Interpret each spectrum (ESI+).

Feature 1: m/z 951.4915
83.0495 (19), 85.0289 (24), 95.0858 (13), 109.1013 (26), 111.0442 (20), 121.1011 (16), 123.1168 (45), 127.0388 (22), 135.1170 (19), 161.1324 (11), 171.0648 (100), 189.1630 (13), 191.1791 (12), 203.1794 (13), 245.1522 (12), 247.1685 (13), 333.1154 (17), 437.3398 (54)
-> Ion formula probably C47H76NaO18+. A better scan would help confirm this. Estimated probability 0.87. Retention 6.2 min.
Peak formulas, by exact mass: 333.1154: C12H22NaO9+ | 247.1685: C16H23O2+ | 245.1522: C14H22NaO2+ | 203.1794: C15H23+ | 191.1791: C14H23+ | 189.1630: C14H21+ | 171.0648: C8H11O4+ | 161.1324: C12H17+ | 135.1170: C10H15+ | 127.0388: C6H7O3+ | 123.1168: C9H15+ | 121.1011: C9H13+ | 111.0442: C6H7O2+ | 109.1013: C8H13+ | 95.0858: C7H11+ | 85.0289: C4H5O2+ | 83.0495: C5H7O+

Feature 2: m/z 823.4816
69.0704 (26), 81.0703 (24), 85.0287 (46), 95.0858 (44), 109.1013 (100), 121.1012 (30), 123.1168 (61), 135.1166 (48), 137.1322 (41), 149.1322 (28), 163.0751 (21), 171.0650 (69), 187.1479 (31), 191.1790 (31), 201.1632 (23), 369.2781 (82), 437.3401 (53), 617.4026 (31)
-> Ion formula probably C44H71O14+. Estimated probability 0.77. Retention 6.4 min.
Peak formulas, by exact mass: 617.4026: C36H57O8+ | 437.3401: C30H45O2+ | 369.2781: C25H37O2+ | 201.1632: C15H21+ | 191.1790: C14H23+ | 187.1479: C14H19+ | 171.0650: C8H11O4+ | 163.0751: C10H11O2+ | 149.1322: C11H17+ | 137.1322: C10H17+ | 135.1166: C10H15+ | 123.1168: C9H15+ | 121.1012: C9H13+ | 109.1013: C8H13+ | 95.0858: C7H11+ | 85.0287: C4H5O2+ | 81.0703: C6H9+ | 69.0704: C5H9+

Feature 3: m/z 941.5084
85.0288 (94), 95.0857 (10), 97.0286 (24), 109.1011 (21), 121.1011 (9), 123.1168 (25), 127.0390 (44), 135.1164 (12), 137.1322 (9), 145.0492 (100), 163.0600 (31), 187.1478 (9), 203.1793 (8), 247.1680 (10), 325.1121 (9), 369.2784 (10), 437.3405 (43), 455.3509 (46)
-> C48H77O18+; most likely C48H76O18 as [M+H]+. No structure assigned. Estimated probability 0.72. Retention 6.4 min.
Peak formulas, by exact mass: 455.3509: C30H47O3+ | 437.3405: C30H45O2+ | 369.2784: C25H37O2+ | 325.1121: C12H21O10+ | 247.1680: C16H23O2+ | 203.1793: C15H23+ | 187.1478: C14H19+ | 163.0600: C6H11O5+ | 145.0492: C6H9O4+ | 137.1322: C10H17+ | 135.1164: C10H15+ | 127.0390: C6H7O3+ | 123.1168: C9H15+ | 121.1011: C9H13+ | 109.1011: C8H13+ | 97.0286: C5H5O2+ | 95.0857: C7H11+ | 85.0288: C4H5O2+

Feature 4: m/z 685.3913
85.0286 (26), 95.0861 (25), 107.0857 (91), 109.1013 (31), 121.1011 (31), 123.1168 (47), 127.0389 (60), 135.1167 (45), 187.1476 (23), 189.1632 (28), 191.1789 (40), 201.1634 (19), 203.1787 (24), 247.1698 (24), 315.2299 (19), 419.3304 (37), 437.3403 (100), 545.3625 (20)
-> Ion formula probably C37H58NaO10+. Another ion of the same compound would help confirm this. Estimated probability 0.90. Retention 6.6 min.
Peak formulas, by exact mass: 315.2299: C19H32NaO2+ | 247.1698: C16H23O2+ | 203.1787: C15H23+ | 201.1634: C15H21+ | 191.1789: C14H23+ | 189.1632: C14H21+ | 187.1476: C14H19+ | 135.1167: C10H15+ | 127.0389: C6H7O3+ | 123.1168: C9H15+ | 121.1011: C9H13+ | 109.1013: C8H13+ | 107.0857: C8H11+ | 95.0861: C7H11+ | 85.0286: C4H5O2+

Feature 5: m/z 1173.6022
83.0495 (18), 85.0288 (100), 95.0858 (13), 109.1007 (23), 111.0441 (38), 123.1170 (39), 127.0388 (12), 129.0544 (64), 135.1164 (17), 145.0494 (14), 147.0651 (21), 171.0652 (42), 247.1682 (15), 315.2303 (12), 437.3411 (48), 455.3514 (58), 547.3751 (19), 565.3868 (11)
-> Ion formula probably C58H93O24+. Estimated probability 0.66. Retention 6.6 min.
Chance of each structure for C58H94O25 [M+H-H2O]+: Chrysanthellin A, CC1OC(OC2C(O)COC(OC3C(C)OC(OC4C(OC(=O)C56CCC(C)(C)CC5C5=CCC7C8(C)CCC(OC9OC(CO)C(O)C(O)C9O)C(C)(C)C8CCC7(C)C5(C)CC6O)OCC(O)C4O)C(O)C3O)C2O)C(O)C(O)C1O, p=0.14 | not listed, p=0.86
Peak formulas, by exact mass: 455.3514: C30H47O3+ | 437.3411: C30H45O2+ | 315.2303: C21H31O2+ | 247.1682: C16H23O2+ | 171.0652: C8H11O4+ | 147.0651: C6H11O4+ | 145.0494: C6H9O4+ | 135.1164: C10H15+ | 129.0544: C6H9O3+ | 127.0388: C6H7O3+ | 123.1170: C9H15+ | 111.0441: C6H7O2+ | 109.1007: C8H13+ | 95.0858: C7H11+ | 85.0288: C4H5O2+ | 83.0495: C5H7O+

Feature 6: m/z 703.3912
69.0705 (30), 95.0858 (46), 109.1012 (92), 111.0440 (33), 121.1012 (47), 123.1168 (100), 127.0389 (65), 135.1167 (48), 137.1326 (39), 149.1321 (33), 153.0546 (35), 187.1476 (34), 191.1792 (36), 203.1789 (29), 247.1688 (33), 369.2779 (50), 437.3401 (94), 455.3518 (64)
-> Formula candidates: C35H59O14+ (93% of fragment height). Top candidate: [M+H]+ of C35H58O14. Under C35H59O14+: assigned ions: 455.3518 C30H47O3+, 369.2779 C25H37O2+, 247.1688 C16H23O2+, 203.1789 C15H23+, 191.1792 C14H23+, 187.1476 C14H19+, 153.0546 C8H9O3+, 149.1321 C11H17+, 137.1326 C10H17+, 135.1167 C10H15+, 127.0389 C6H7O3+, 123.1168 C9H15+, 121.1012 C9H13+, 111.0440 C6H7O2+, 109.1012 C8H13+, 95.0858 C7H11+, 69.0705 C5H9+. Retention 6.6 min.

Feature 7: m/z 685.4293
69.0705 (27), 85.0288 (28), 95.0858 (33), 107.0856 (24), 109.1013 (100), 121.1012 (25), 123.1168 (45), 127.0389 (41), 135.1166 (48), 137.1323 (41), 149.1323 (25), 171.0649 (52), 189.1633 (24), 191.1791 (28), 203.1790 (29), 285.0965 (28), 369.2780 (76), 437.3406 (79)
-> Ion formula probably C40H61O9+. Estimated probability 0.78. Retention 6.7 min.
Peak formulas, by exact mass: 437.3406: C30H45O2+ | 369.2780: C25H37O2+ | 285.0965: C13H17O7+ | 203.1790: C15H23+ | 191.1791: C14H23+ | 189.1633: C14H21+ | 171.0649: C8H11O4+ | 149.1323: C11H17+ | 137.1323: C10H17+ | 135.1166: C10H15+ | 127.0389: C6H7O3+ | 123.1168: C9H15+ | 121.1012: C9H13+ | 109.1013: C8H13+ | 107.0856: C8H11+ | 95.0858: C7H11+ | 85.0288: C4H5O2+ | 69.0705: C5H9+

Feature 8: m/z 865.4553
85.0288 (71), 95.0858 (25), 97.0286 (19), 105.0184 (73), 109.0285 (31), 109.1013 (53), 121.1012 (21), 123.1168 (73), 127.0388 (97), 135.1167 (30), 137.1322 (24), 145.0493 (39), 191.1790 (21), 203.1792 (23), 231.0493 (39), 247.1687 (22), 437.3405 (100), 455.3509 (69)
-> Ion formula probably C45H69O16+. Estimated probability 0.65. Retention 6.7 min.
Peak formulas, by exact mass: 455.3509: C30H47O3+ | 437.3405: C30H45O2+ | 247.1687: C16H23O2+ | 231.0493: C9H11O7+ | 203.1792: C15H23+ | 191.1790: C14H23+ | 145.0493: C6H9O4+ | 137.1322: C10H17+ | 135.1167: C10H15+ | 127.0388: C6H7O3+ | 123.1168: C9H15+ | 121.1012: C9H13+ | 109.1013: C8H13+ | 109.0285: C6H5O2+ | 105.0184: C3H5O4+ | 97.0286: C5H5O2+ | 95.0858: C7H11+ | 85.0288: C4H5O2+

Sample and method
Sample origin: Ceanothus americanus
Acquired on: Orbitrap Fusion
Study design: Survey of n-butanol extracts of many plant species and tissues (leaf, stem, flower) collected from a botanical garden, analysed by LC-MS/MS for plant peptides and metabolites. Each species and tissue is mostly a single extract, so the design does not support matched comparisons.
Setting: botanical garden, adult live plants
Material: flower
Study: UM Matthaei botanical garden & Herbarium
